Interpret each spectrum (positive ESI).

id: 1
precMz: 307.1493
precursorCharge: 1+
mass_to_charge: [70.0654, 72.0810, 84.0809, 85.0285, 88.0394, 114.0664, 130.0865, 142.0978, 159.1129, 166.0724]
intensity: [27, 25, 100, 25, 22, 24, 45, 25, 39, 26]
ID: Small ions: 166.0724 C6H8N5O+, 159.1129 C7H15N2O2+, 142.0978 C6H12N3O+, 130.0865 C6H12NO2+, 114.0664 C4H8N3O+, 88.0394 C3H6NO2+, 85.0285 C4H5O2+, 84.0809 C5H10N+, 72.0810 C4H10N+, 70.0654 C4H8N+. Commonly read as 84.0809 (lysine or pipecolate immonium), 70.0654 (proline immonium), though other structures fit. Tentative formulas, best first: C12H23N2O7+ (63% of fragment height). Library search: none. Retention time: 19 s.

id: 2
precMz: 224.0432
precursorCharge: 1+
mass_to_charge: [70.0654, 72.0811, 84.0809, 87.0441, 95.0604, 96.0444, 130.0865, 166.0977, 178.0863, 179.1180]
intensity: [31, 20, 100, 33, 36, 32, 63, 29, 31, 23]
ion: ["C4H8N+ (loss of C3H3KN2O3)", "C4H10N+ (loss of C3HKN2O3)", "C5H10N+ (loss of C2HKN2O3)", "C4H7O2+ (loss of C3H4KN3O)", "C5H7N2+ (loss of C2H4KNO3)", "C5H6NO+ (loss of C2H5KN2O2)", null, null, null, null]
ID: Ion formula probably C7H11KN3O3+. This ion alone may not settle the call. Confidence 0.70. Retention time: 19 s.

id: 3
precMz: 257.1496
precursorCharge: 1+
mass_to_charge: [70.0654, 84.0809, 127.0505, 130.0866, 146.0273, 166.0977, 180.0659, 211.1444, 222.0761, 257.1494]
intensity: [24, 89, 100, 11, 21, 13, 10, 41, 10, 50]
ion: ["C4H8N+ (loss of C8H13NO4)", "C5H10N+ (loss of C7H11NO4)", "C5H7N2O2+ (loss of C7H14O2)", "C6H12NO2+ (loss of C6H9NO2)", null, null, "C9H10NO3+ (loss of C3H11NO)", "C11H19N2O2+ (loss of CH2O2)", null, "C12H21N2O4+ (precursor)"]
ID: Ion C12H21N2O4+, likely [M+H]+ of C12H20N2O4; structure open. Likely class: Carboxylic acids and derivatives. Confidence 0.84. Retention time: 24 s.

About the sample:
Sample origin: Homo sapiens
Acquired on: Q Exactive
Study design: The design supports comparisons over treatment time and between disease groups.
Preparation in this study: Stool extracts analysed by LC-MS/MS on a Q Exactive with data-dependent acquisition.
Time: week 2
Clinical group: inflammatory bowel disease
Material: feces
Data set: Untargeted Metabolomics Samples UCSD
